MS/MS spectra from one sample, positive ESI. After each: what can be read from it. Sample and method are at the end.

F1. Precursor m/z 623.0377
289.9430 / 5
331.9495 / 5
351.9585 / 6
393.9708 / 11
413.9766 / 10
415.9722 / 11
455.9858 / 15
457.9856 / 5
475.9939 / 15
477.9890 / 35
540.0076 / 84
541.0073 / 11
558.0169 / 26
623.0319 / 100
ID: Reads as inorganic or metal-containing ion. A better scan would help confirm this. Elutes at 3.1 min.

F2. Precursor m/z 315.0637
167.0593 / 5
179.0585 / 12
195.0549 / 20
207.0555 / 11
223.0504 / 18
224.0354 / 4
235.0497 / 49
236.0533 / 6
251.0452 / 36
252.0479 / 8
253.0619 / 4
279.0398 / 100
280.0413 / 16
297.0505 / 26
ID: Ion C15H11N2O6+, likely [M+H]+ of C15H10N2O6; structure open. Elutes at 1.6 min.

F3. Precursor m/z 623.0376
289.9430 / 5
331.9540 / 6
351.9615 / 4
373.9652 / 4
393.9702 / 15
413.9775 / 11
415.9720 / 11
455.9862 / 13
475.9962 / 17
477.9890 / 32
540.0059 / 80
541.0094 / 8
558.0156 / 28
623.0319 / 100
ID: Reads as inorganic or metal-containing ion. A better scan would help confirm this. Elutes at 0.0 min.

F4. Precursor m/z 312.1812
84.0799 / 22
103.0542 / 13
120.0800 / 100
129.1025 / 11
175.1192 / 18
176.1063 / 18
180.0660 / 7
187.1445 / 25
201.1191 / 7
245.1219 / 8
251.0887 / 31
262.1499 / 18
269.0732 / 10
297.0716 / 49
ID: Best ion formula, uncertain: C16H26NO5+. A better scan would help confirm this. Elutes at 2.7 min.
Peak formulas, by exact mass: 84.0799 C5H10N+; 103.0542 C8H7+; 120.0800 C8H10N+ (C8H16O5 lost); 176.1063 C11H14NO+ (C5H12O4 lost)

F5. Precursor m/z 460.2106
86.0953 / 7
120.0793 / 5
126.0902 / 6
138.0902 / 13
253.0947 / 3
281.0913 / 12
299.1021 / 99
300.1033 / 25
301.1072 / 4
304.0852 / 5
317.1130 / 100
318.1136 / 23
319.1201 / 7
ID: Best ion formula, uncertain: C23H30N3O7+. Elutes at 3.2 min.

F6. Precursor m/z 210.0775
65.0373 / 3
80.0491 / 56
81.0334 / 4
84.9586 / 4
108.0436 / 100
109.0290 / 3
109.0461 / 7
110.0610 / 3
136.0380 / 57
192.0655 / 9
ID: Tentatively 2-hydroxy-5-(propanoylamino)benzoic acid, CCC(=O)Nc1ccc(O)c(C(=O)O)c1 (C10H11NO4, [M+H]+). Likely class: Benzene and substituted derivatives. Elutes at 2.8 min.
Peak formulas, by exact mass: 80.0491 C5H6N+ (C5H6O4 lost); 108.0436 C6H6NO+ (C4H6O3 lost); 136.0380 C7H6NO2+ (C3H6O2 lost)
Candidates for C10H11NO4 [M+H]+, with the chance of each: 2-hydroxy-5-(propanoylamino)benzoic acid, CCC(=O)Nc1ccc(O)c(C(=O)O)c1 62%; something else 38%

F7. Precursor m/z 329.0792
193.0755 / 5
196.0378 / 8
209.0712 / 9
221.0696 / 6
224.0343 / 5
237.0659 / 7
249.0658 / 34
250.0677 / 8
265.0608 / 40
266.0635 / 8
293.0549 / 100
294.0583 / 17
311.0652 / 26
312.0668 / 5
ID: Losses from the precursor: H2O to 311.0652, 2 H2O to 293.0549. No formula scored well. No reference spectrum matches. Elutes at 1.2 min.

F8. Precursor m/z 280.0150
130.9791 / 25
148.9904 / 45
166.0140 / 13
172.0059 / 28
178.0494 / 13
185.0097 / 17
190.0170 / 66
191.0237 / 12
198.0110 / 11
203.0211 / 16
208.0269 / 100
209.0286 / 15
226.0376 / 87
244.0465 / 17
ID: Reads as metal adduct ion. Elutes at 1.7 min.

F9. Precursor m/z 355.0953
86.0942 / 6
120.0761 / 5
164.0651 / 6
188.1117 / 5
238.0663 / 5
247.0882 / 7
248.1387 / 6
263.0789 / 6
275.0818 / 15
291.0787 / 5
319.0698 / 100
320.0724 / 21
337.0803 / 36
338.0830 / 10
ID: Losses from the precursor: H2O to 337.0803, 2 H2O to 319.0698. No formula scored well. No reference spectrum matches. Elutes at 3.1 min.

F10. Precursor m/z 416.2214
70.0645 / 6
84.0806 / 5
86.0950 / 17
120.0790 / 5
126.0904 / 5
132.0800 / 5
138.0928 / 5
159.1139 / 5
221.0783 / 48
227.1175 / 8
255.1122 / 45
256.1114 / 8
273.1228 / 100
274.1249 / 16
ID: Best ion formula, uncertain: C22H30N3O5+. Elutes at 3.1 min.
Peak formulas, by exact mass: 70.0645 C4H8N+; 84.0806 C5H10N+; 86.0950 C5H12N+; 126.0904 C7H12NO+; 132.0800 C9H10N+; 221.0783 C10H11N3O3+•; 227.1175 C14H15N2O+ (C8H15NO4 lost); 255.1122 C15H15N2O2+ (C7H15NO3 lost); 256.1114 C19H14N+ (C3H16N2O5 lost); 273.1228 C15H17N2O3+ (C7H13NO2 lost)

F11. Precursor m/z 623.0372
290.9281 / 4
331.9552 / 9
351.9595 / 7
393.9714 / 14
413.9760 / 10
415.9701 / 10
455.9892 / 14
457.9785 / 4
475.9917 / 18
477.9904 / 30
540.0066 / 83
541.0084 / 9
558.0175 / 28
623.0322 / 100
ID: Reads as inorganic or metal-containing ion. A better scan would help confirm this. Elutes at 0.6 min.

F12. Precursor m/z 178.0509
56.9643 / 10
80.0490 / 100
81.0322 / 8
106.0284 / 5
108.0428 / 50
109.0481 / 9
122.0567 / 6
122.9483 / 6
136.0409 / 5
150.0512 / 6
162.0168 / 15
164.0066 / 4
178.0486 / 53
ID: Ion C9H8NO3+, likely [M+H]+ of C9H7NO3; structure open. A better scan would help confirm this. Elutes at 1.7 min.
Peak formulas, by exact mass: 80.0490 C5H6N+ (C4H2O3 lost); 81.0322 C5H5O+ (C4H3NO2 lost); 106.0284 C6H4NO+ (C3H4O2 lost); 108.0428 C6H6NO+ (C3H2O2 lost); 178.0486 C9H8NO3+ (precursor)
Candidates, with the chance of each: N-Acetyl Mesalazine, CC(=O)Nc1ccc(O)c(C(=O)O)c1 as [M+H-H2O]+ 13%; 4-acetamidosalicylic acid, CC(=O)Nc1ccc(C(=O)O)c(O)c1 as [M+H-H2O]+ 5%; 4-(furan-2-ylmethylidene)-2-methyl-1,3-oxazol-5-one, CC1=NC(=Cc2ccco2)C(=O)O1 as [M+H]+ 3%; 4-(furan-3-ylmethylidene)-2-methyl-1,3-oxazol-5-one, CC1=NC(=Cc2ccoc2)C(=O)O1 as [M+H]+ 3%; something else 76%

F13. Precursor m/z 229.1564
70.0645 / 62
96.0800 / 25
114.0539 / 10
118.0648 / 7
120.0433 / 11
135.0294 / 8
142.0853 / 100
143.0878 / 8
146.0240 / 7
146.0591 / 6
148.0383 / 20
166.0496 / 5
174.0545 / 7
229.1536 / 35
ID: Tentatively Tmap, CC(C(=O)N1CCCC1C(=O)[O-])[N+](C)(C)C (C11H21N2O3, [M]+). Elutes at 0.3 min.
Peak formulas, by exact mass: 70.0645 C4H8N+ (C7H13NO3 lost); 96.0800 C6H10N+ (C5H11NO3 lost); 114.0539 C5H8NO2+ (C6H13NO lost); 118.0648 C8H8N+ (C3H13NO3 lost); 120.0433 C7H6NO+ (C4H15NO2 lost); 142.0853 C7H12NO2+ (C4H9NO lost); 229.1536 C11H21N2O3+ (precursor)
Candidates for C11H20N2O3 [M]+, with the chance of each: Tmap, CC(C(=O)N1CCCC1C(=O)[O-])[N+](C)(C)C 56%; something else 44%

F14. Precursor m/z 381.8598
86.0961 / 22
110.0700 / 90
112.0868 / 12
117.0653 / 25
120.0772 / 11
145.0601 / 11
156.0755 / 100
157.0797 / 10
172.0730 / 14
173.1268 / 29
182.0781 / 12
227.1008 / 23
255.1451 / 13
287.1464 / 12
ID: Fragments with one fitting formula: 156.0755 C6H10N3O2+, 145.0601 C5H9N2O3+, 117.0653 C4H9N2O2+, 110.0700 C5H8N3+, 86.0961 C5H12N+. Commonly read as 110.0700 (histidine immonium), 86.0961 (leucine or isoleucine immonium), though other structures fit. No formula scored well. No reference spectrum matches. Elutes at 2.6 min.

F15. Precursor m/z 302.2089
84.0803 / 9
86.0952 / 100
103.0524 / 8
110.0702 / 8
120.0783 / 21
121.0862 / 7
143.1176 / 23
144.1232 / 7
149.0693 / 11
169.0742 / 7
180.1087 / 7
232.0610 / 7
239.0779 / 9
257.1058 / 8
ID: Fragments with one fitting formula: 143.1176 C7H15N2O+, 110.0702 C5H8N3+, 86.0952 C5H12N+, 84.0803 C5H10N+. Commonly read as 86.0952 (leucine or isoleucine immonium), though other structures fit. No formula scored well. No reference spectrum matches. Elutes at 3.1 min.

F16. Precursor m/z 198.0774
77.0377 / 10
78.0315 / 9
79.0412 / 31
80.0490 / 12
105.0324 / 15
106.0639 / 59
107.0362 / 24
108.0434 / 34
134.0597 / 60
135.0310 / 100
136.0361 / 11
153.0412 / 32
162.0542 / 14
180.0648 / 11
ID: Tentatively 2-hydroxy-5-(2-hydroxyethylamino)benzoic acid, O=C(O)c1cc(NCCO)ccc1O (C9H11NO4, [M+H]+). Likely class: Benzene and substituted derivatives. Elutes at 0.3 min.
Peak formulas, by exact mass: 77.0377 C6H5+ (C3H7NO4 lost); 79.0412 C5H5N+•; 80.0490 C5H6N+ (C4H6O4 lost); 105.0324 C7H5O+ (C2H7NO3 lost); 106.0639 C7H8N+ (C2H4O4 lost); 107.0362 C6H5NO+•; 108.0434 C6H6NO+ (C3H6O3 lost); 134.0597 C8H8NO+ (CH2O2 + H2O lost); 135.0310 C7H5NO2+•; 153.0412 C7H7NO3+•; 162.0542 C9H8NO2+ (2 H2O lost); 180.0648 C9H10NO3+ (H2O lost)
Candidates for C9H11NO4 [M+H]+, with the chance of each: 2-hydroxy-5-(2-hydroxyethylamino)benzoic acid, O=C(O)c1cc(NCCO)ccc1O 68%; something else 32%

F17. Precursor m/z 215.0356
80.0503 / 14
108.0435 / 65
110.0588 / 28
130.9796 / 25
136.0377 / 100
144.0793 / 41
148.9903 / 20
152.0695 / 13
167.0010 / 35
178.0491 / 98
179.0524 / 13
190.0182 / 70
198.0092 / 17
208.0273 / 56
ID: Probably not a sample metabolite as such: calcium adduct ion, CaC6H11N2O4+. Elutes at 1.7 min.

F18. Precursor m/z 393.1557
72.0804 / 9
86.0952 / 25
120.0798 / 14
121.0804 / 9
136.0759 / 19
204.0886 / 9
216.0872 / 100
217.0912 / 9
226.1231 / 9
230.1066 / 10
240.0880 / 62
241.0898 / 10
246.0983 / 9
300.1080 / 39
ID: Tentatively COC(=O)NC(C(=O)OC)C(O)Cc1c(C)nc2n(C)c3nc[nH]c3c(=O)n12 (C16H20N6O6, [M+H]+). Elutes at 2.8 min.
Peak formulas, by exact mass: 72.0804 C4H10N+; 86.0952 C5H12N+; 120.0798 C8H10N+; 216.0872 C10H10N5O+ (C6H11NO5 lost); 240.0880 C14H12N2O2+•; 300.1080 C14H14N5O3+ (C2H7NO3 lost)
Candidates for C16H20N6O6 [M+H]+, with the chance of each: COC(=O)NC(C(=O)OC)C(O)Cc1c(C)nc2n(C)c3nc[nH]c3c(=O)n12 51%; something else 49%

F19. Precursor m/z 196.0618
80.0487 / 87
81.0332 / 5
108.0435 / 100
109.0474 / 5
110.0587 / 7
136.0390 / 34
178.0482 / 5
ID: [M+H]+ of C9H9NO4, probably N-Acetyl Mesalazine, CC(=O)Nc1ccc(O)c(C(=O)O)c1. Likely class: Benzene and substituted derivatives. Elutes at 1.6 min.
Peak formulas, by exact mass: 80.0487 C5H6N+ (C4H4O4 lost); 81.0332 C5H5O+ (C4H5NO3 lost); 108.0435 C6H6NO+ (C3H4O3 lost); 110.0587 C6H8NO+ (C3H2O3 lost); 136.0390 C7H6NO2+ (C2H4O2 lost); 178.0482 C9H8NO3+ (H2O lost)
Candidates for C9H9NO4 [M+H]+, with the chance of each: N-Acetyl Mesalazine, CC(=O)Nc1ccc(O)c(C(=O)O)c1 83%; something else 17%

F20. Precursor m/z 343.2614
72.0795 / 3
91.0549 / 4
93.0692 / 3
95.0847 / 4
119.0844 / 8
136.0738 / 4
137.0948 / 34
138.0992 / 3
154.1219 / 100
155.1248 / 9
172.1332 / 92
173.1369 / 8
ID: Best ion formula, uncertain: C18H35N2O4+. The call may need more than this one scan. Elutes at 1.2 min.
Peak formulas, by exact mass: 95.0847 C7H11+; 119.0844 C9H11+; 137.0948 C9H13O+; 154.1219 C9H16NO+ (C9H19NO3 lost)

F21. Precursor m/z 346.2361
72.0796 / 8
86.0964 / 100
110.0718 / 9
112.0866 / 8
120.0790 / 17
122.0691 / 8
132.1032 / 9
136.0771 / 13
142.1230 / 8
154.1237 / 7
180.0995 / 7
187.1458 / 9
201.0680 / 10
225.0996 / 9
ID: Best ion formula, uncertain: C16H32N3O5+. Elutes at 3.1 min.
Peak formulas, by exact mass: 72.0796 C4H10N+; 86.0964 C5H12N+; 112.0866 C5H10N3+
Candidates for C16H31N3O5 [M+H]+, with the chance of each: Leu-Thr-Ile, CCC(C)C(NC(=O)C(NC(=O)C(N)CC(C)C)C(C)O)C(=O)O 16%; Leu-Thr-Leu, CC(C)CC(N)C(=O)NC(C(=O)NC(CC(C)C)C(=O)O)C(C)O 11%; Leu-Ile-Thr, CCC(C)C(NC(=O)C(N)CC(C)C)C(=O)NC(C(=O)O)C(C)O 5%; Thr-Leu-Ile, CCC(C)C(NC(=O)C(CC(C)C)NC(=O)C(N)C(C)O)C(=O)O 4%; something else 64%

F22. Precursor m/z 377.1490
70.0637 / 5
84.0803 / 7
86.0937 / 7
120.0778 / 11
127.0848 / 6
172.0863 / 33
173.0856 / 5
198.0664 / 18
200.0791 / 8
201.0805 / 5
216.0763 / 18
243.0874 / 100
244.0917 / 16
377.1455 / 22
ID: [M+H]+ of C17H20N4O6, probably Riboflavin, Cc1cc2nc3c(=O)[nH]c(=O)nc-3n(CC(O)C(O)C(O)CO)c2cc1C. Likely class: Pteridines and derivatives. Elutes at 2.8 min.
Peak formulas, by exact mass: 84.0803 C5H10N+; 172.0863 C10H10N3+; 198.0664 C13H10O2+•; 216.0763 C11H10N3O2+ (C6H11NO4 lost); 377.1455 C17H21N4O6+ (precursor)
Candidates for C17H20N4O6 [M+H]+, with the chance of each: Riboflavin, Cc1cc2nc3c(=O)[nH]c(=O)nc-3n(CC(O)C(O)C(O)CO)c2cc1C 90%; something else 10%

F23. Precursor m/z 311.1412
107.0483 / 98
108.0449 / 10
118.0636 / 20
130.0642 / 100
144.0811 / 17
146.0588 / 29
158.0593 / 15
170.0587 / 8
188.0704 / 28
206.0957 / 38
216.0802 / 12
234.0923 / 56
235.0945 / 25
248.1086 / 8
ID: [M+H]+ of C18H18N2O3; a weak lead is O=C(O)C(Cc1c[nH]c2ccccc12)NCc1ccc(O)cc1 or something close to it. Elutes at 3.0 min.
Peak formulas, by exact mass: 107.0483 C7H7O+; 118.0636 C8H8N+ (C10H11NO3 lost); 130.0642 C9H8N+ (C9H11NO3 lost); 146.0588 C9H8NO+ (C9H11NO2 lost); 158.0593 C10H8NO+ (C8H11NO2 lost); 170.0587 C11H8NO+ (C7H11NO2 lost); 188.0704 C11H10NO2+ (C7H9NO lost); 206.0957 C15H12N+ (C3H7NO3 lost); 216.0802 C16H10N+ (C2H9NO3 lost)
Candidates for C18H18N2O3 [M+H]+, with the chance of each: O=C(O)C(Cc1c[nH]c2ccccc12)NCc1ccc(O)cc1 28%; O=C(O)C(Cc1c[nH]c2ccccc12)NCc1ccccc1O 4%; something else 68%

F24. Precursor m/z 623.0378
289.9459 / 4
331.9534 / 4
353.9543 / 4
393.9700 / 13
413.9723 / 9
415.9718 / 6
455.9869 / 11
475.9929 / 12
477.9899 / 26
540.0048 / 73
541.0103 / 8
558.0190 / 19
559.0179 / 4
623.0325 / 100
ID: Reads as inorganic or metal-containing ion. A better scan would help confirm this. Elutes at 1.1 min.

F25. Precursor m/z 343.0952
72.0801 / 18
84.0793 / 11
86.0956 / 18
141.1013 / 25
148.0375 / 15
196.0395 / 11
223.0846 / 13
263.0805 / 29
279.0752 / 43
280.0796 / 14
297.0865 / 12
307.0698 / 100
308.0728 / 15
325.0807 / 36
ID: Best ion formula, uncertain: C17H15N2O6+. Elutes at 2.5 min.
Peak formulas, by exact mass: 148.0375 C8H6NO2+ (C9H9NO4 lost); 223.0846 C14H11N2O+ (C3H4O5 lost); 263.0805 C16H11N2O2+ (CH4O4 lost); 279.0752 C16H11N2O3+ (CH2O2 + H2O lost); 297.0865 C16H13N2O4+ (CH2O2 lost); 307.0698 C17H11N2O4+ (2 H2O lost); 325.0807 C17H13N2O5+ (H2O lost)

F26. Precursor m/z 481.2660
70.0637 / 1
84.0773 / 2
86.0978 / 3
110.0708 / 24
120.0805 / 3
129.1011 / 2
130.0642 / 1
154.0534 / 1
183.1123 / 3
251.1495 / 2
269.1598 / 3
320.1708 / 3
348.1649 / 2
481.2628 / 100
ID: Fragments with one fitting formula: 130.0642 C9H8N+, 120.0805 C8H10N+. No formula scored well. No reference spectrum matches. Elutes at 3.2 min.

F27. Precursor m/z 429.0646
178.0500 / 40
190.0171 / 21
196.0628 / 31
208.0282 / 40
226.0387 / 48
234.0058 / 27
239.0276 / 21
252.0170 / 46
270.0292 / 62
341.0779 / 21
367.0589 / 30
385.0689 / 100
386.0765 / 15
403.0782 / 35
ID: Losses from the precursor: CO2 to 385.0689. No formula scored well. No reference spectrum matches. Elutes at 1.8 min.

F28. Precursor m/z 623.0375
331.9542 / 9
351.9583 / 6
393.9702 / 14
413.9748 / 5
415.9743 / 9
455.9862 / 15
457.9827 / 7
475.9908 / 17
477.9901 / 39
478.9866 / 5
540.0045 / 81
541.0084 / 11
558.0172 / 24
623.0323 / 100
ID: Reads as inorganic or metal-containing ion. A better scan would help confirm this. Elutes at 2.5 min.

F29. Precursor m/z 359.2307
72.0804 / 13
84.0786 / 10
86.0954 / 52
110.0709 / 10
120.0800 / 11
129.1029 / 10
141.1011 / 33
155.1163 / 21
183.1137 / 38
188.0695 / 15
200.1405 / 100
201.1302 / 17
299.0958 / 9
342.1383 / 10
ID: Ion C16H31N4O5+, likely [M+H]+ of C16H30N4O5; structure open. A better scan would help confirm this. Elutes at 3.0 min.
Peak formulas, by exact mass: 72.0804 C4H10N+; 86.0954 C5H12N+; 110.0709 C5H8N3+; 120.0800 C8H10N+; 141.1011 C7H13N2O+; 155.1163 C8H15N2O+; 188.0695 C11H10NO2+ (C5H21N3O3 lost)

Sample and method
Source: Homo sapiens
Mass spectrometer: maXis
Preparation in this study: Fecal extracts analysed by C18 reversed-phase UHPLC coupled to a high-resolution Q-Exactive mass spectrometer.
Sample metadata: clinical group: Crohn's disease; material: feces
Title: IBD Severity Part 2 Human Samples
Keywords: Human, IBD, Fecal, Serum
